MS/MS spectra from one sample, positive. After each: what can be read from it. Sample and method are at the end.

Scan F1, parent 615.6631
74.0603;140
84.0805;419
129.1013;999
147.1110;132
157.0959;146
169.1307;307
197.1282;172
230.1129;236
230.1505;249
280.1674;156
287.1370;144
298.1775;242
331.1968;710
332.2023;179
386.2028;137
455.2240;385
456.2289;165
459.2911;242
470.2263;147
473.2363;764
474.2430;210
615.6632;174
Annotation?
Small ions: 147.1110 C6H15N2O2+, 84.0805 C5H10N+, 74.0603 C3H8NO+. Often a marker: 84.0805 (lysine or pipecolate immonium); isomers are possible. No confident formula. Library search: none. RT 2.4 min.

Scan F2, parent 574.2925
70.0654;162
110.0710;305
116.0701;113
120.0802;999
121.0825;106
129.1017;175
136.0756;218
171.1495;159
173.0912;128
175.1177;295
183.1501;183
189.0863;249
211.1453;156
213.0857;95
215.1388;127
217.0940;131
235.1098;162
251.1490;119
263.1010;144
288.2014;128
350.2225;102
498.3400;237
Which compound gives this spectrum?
Small ions: 136.0756 C8H10NO+, 120.0802 C8H10N+, 116.0701 C5H10NO2+, 70.0654 C4H8N+. Often a marker: 136.0756 (tyrosine immonium), 120.0802 (phenylalanine immonium), 70.0654 (proline immonium); isomers are possible. No confident formula. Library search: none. RT 3.1 min.

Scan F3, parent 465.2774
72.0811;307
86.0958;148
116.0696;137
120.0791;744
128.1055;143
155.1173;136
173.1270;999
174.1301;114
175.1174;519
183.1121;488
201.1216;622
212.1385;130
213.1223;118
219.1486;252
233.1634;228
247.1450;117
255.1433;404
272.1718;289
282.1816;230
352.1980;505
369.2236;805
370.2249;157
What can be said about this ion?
Small ions: 116.0696 C5H10NO2+, 86.0958 C5H12N+, 72.0811 C4H10N+. No confident formula. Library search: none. RT 3.3 min.

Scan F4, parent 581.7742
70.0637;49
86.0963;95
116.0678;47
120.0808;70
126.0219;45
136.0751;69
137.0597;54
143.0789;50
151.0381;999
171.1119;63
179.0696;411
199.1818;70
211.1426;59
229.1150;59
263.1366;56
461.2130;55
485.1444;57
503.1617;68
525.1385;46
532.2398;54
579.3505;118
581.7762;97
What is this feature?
Small ions: 120.0808 C8H10N+, 86.0963 C5H12N+. No confident formula. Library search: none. RT 3.7 min.

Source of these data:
Organism or sample type: Acinonyx jubatus
MS platform: maXis
Preparation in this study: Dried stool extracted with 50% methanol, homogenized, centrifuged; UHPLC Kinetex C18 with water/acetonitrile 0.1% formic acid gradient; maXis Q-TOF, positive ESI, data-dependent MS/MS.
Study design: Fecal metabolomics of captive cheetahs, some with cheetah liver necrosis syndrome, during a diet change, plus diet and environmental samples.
Health: healthy
Material: feces
Treatment: pre-transition diet
Project: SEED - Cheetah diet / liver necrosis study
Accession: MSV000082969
